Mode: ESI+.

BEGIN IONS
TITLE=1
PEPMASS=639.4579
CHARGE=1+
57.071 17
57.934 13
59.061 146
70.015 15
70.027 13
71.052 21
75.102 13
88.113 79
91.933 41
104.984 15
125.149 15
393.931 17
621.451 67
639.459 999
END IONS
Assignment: Losses from the precursor: H2O to 621.451. Low-mass fragments fit 88.113 C5H14N+, 59.061 C2H7N2+, 57.071 C4H9+. No formula scored well. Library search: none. Eluted at 6.5 min.

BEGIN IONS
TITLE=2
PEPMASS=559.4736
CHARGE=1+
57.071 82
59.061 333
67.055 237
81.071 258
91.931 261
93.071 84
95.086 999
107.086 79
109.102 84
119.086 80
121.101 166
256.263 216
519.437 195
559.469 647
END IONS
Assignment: Low-mass fragments fit 119.086 C9H11+, 109.102 C8H13+, 107.086 C8H11+, 95.086 C7H11+, 93.071 C7H9+, 81.071 C6H9+, 67.055 C5H7+, 59.061 C2H7N2+, 57.071 C4H9+. No formula scored well. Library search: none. Eluted at 6.6 min.

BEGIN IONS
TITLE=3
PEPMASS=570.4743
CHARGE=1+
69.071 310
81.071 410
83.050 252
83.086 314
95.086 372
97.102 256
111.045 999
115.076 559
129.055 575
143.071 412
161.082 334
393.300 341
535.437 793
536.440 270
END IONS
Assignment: Losses from the precursor: H2O + NH3 to 535.437. Ranked ion formulas (unconfirmed): C33H64NO6+ (91% of fragment height). The first would be C33H60O6 as [M+NH4]+. Assuming C33H64NO6+: fragments: 535.437 C33H59O5+, 161.082 C7H13O4+, 143.071 C7H11O3+, 129.055 C6H9O3+, 115.076 C6H11O2+, 111.045 C6H7O2+, 97.102 C7H13+, 95.086 C7H11+, 83.086 C6H11+, 83.050 C5H7O+, 81.071 C6H9+, 69.071 C5H9+. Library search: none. Eluted at 6.7 min.

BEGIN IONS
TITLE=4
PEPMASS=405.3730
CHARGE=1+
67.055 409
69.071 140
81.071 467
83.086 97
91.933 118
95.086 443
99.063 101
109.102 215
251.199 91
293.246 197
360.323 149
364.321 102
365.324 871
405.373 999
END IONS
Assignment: Low-mass fragments fit 109.102 C8H13+, 95.086 C7H11+, 83.086 C6H11+, 81.071 C6H9+, 69.071 C5H9+, 67.055 C5H7+. No formula scored well. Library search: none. Eluted at 6.7 min.

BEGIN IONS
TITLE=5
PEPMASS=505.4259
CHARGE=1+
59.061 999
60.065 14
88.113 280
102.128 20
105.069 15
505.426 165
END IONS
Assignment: Ion formula C30H58NaO4+; adduct and structure open. This ion alone may not settle the call. Much of the strong signal is not assigned to this ion. Eluted at 7.2 min.

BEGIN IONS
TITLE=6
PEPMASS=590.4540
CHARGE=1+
59.061 89
60.082 80 C3H10N+
86.097 110 C5H12N+
91.931 69
102.128 999 C6H16N+
103.132 25
104.108 565 C5H14NO+
125.000 61 C2H6O4P+
132.139 14
184.074 146 C5H15NO4P+
413.932 15
491.199 13
500.230 13
590.454 235 C32H65NO6P+ precursor
END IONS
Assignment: Likely the lipid LPC O-24:2 (C32H64NO6P, [M+H]+). Eluted at 7.5 min.

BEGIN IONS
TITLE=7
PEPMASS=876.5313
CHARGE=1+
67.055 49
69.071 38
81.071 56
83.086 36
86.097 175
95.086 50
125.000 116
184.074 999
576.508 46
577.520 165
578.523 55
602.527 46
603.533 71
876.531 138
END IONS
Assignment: Low-mass fragments fit 86.097 C5H12N+, 81.071 C6H9+. No formula scored well. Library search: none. Eluted at 7.7 min.

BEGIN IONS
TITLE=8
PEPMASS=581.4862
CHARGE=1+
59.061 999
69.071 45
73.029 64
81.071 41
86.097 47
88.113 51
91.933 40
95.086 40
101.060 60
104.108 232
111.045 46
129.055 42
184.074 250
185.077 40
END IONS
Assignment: Low-mass fragments fit 104.108 C5H14NO+, 88.113 C5H14N+, 73.029 C3H5O2+, 59.061 C2H7N2+. Often a marker: 104.108 (choline); isomers are possible. No formula scored well. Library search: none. Eluted at 7.9 min.

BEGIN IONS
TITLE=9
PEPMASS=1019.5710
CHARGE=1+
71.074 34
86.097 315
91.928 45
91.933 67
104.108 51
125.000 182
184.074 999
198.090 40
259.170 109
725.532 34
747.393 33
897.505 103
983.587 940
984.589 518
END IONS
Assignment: Low-mass fragments fit 104.108 C5H14NO+, 86.097 C5H12N+. No formula scored well. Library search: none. Eluted at 8.5 min.

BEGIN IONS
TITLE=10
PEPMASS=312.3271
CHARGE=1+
57.071 54 C4H9+
60.045 193 C2H6NO+
60.949 11
71.087 23 C5H11+
73.029 21
91.928 57
91.934 66
99.866 13
312.327 999 C20H42NO+ precursor
END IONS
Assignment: C20H42NO+; most likely C20H41NO as [M+H]+. No structure assigned. Eluted at 8.5 min.
Possible structures for C20H41NO [M+H]+ (probability): 31% N-octadecylacetamide, CCCCCCCCCCCCCCCCCCNC(C)=O | 69% not listed

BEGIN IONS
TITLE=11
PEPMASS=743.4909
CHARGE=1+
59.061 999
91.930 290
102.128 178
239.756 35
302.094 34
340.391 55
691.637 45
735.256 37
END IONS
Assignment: Low-mass fragments fit 102.128 C6H16N+, 59.061 C2H7N2+. No formula scored well. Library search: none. Eluted at 8.5 min.

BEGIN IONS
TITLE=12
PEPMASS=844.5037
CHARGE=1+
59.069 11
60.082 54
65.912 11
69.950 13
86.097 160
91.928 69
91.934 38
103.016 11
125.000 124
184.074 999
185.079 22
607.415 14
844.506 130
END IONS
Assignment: Low-mass fragments fit 86.097 C5H12N+, 60.082 C3H10N+. No formula scored well. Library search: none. Eluted at 9.6 min.

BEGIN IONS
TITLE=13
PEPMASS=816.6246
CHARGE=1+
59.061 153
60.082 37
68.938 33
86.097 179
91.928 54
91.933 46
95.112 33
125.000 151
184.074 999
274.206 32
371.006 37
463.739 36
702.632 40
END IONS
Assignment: Low-mass fragments fit 86.097 C5H12N+, 59.061 C2H7N2+. No formula scored well. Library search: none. Eluted at 9.8 min.

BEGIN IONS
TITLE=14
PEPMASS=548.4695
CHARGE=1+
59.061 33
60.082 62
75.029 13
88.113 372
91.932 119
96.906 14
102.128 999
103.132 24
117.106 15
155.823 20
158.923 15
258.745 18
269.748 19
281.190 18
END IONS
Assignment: Low-mass fragments fit 102.128 C6H16N+, 88.113 C5H14N+, 60.082 C3H10N+. Ranked ion formulas (unconfirmed): C34H62NO4+ (56% of fragment height). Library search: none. Eluted at 9.8 min.

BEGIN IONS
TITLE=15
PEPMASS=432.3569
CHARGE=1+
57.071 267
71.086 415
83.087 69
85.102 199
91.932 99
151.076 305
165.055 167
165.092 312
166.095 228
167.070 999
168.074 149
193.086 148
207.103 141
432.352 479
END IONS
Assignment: Low-mass fragments fit 85.102 C6H13+, 83.087 C6H11+, 71.086 C5H11+, 57.071 C4H9+. No formula scored well. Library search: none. Eluted at 10.0 min.

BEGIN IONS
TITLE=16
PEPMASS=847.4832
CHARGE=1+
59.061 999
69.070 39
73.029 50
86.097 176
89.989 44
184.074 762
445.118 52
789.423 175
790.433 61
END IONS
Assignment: Low-mass fragments fit 86.097 C5H12N+, 73.029 C3H5O2+, 59.061 C2H7N2+. No formula scored well. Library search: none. Eluted at 10.0 min.

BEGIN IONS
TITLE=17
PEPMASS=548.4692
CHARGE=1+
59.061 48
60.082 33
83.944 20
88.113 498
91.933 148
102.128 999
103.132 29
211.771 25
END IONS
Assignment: Low-mass fragments fit 102.128 C6H16N+, 88.113 C5H14N+. Ranked ion formulas (unconfirmed): C34H62NO4+ (64% of fragment height). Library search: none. Eluted at 10.8 min.

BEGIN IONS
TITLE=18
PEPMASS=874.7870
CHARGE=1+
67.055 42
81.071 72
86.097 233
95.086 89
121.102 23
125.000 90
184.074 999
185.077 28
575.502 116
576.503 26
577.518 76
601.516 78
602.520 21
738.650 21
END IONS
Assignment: Low-mass fragments fit 95.086 C7H11+, 86.097 C5H12N+, 81.071 C6H9+. No formula scored well. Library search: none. Eluted at 10.9 min.

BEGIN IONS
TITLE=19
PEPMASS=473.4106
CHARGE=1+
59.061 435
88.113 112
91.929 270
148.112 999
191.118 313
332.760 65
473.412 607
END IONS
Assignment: Ranked ion formulas (unconfirmed): C30H53N2O2+ (77% of fragment height). The first would be C30H52N2O2 as [M+H]+. Assuming C30H53N2O2+: peaks explained: 191.118 C11H15N2O+, 148.112 C10H14N+, 88.113 C5H14N+, 59.061 C2H7N2+. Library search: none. Eluted at 11.1 min.

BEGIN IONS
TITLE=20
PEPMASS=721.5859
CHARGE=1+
59.061 145 C2H7N2+
85.967 17
86.097 131 C5H12N+
86.971 13
91.930 18
125.000 103
184.074 999 C5H15NO4P+
185.077 78
293.051 18
387.900 21
456.474 16
643.073 19
END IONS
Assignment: Tentatively the lipid SM 34:0;O3 (C39H81N2O7P, [M+H]+). A better scan would help confirm this. Eluted at 11.3 min.

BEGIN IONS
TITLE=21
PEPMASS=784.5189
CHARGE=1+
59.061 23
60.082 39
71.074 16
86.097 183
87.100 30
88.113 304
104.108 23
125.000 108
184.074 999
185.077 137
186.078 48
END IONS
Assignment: Low-mass fragments fit 88.113 C5H14N+, 86.097 C5H12N+. No formula scored well. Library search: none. Eluted at 11.4 min.

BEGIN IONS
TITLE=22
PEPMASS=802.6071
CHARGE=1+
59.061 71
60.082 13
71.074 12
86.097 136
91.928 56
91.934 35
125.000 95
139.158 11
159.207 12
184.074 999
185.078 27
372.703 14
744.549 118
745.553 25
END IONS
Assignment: Low-mass fragments fit 86.097 C5H12N+, 59.061 C2H7N2+. No formula scored well. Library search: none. Eluted at 11.9 min.

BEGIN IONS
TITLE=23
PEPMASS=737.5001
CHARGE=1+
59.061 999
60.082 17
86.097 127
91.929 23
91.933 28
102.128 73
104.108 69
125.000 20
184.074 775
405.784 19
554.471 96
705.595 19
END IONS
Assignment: Low-mass fragments fit 104.108 C5H14NO+, 102.128 C6H16N+, 86.097 C5H12N+, 59.061 C2H7N2+. No formula scored well. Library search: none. Eluted at 12.1 min.

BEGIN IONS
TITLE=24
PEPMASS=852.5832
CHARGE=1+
60.082 36
71.074 13
86.097 207 C5H12N+
104.107 14
125.000 104 C2H6O4P+
146.982 21
184.074 999 C5H15NO4P+
185.078 38
630.514 12
784.585 45
794.572 12
816.613 37
817.613 13
852.596 31
END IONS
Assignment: Ion formula probably C47H83NO10P+. A better scan would help confirm this. Eluted at 12.2 min.

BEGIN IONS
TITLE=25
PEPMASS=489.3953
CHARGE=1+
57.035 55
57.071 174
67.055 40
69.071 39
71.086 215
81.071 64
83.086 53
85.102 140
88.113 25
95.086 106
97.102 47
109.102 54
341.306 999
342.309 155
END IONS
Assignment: Ion formula probably C27H54NO6+. The selected precursor is its M+1 isotope peak. Eluted at 12.5 min.

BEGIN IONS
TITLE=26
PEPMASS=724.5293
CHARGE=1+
67.055 284 C5H7+
69.071 151 C5H9+
79.055 250 C6H7+
81.071 277 C6H9+
91.055 268 C7H7+
93.071 260 C7H9+
95.086 281 C7H11+
105.071 189 C8H9+
119.086 175 C9H11+
121.102 140 C9H13+
266.285 164 C18H36N+
361.274 999 C23H37O3+
362.278 161
364.262 523 C18H39NO4P+
END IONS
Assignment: Tentatively the lipid PE O-36:5 (C41H74NO7P, [M+H]+). Eluted at 12.7 min.

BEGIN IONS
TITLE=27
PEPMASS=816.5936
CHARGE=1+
69.071 77 C5H9+
83.086 66 C6H11+
86.097 277 C5H12N+
97.102 51 C7H13+
125.000 86
146.982 144 C2H5NaO4P+
184.074 999
185.077 41
361.274 46
633.523 34
757.515 72 C43H75NaO7P+ (loss of C3H9N)
758.573 150
759.574 47
816.589 137 C46H84NNaO7P+ precursor
END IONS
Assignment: Ion formula probably C46H84NNaO7P+. Eluted at 12.7 min.

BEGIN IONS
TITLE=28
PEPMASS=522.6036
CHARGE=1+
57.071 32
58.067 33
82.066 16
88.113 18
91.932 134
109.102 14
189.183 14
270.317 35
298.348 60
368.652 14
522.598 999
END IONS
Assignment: Low-mass fragments fit 109.102 C8H13+, 88.113 C5H14N+, 82.066 C5H8N+, 58.067 C3H8N+, 57.071 C4H9+. No formula scored well. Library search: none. Eluted at 12.9 min.

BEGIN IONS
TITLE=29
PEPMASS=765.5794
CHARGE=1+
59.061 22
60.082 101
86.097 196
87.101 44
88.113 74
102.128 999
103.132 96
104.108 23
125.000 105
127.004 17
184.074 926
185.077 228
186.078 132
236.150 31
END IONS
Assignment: Low-mass fragments fit 102.128 C6H16N+, 88.113 C5H14N+, 86.097 C5H12N+, 60.082 C3H10N+. No formula scored well. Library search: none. Eluted at 13.5 min.

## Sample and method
Source: Homo sapiens
Instrument: Q-Exactive
Preparation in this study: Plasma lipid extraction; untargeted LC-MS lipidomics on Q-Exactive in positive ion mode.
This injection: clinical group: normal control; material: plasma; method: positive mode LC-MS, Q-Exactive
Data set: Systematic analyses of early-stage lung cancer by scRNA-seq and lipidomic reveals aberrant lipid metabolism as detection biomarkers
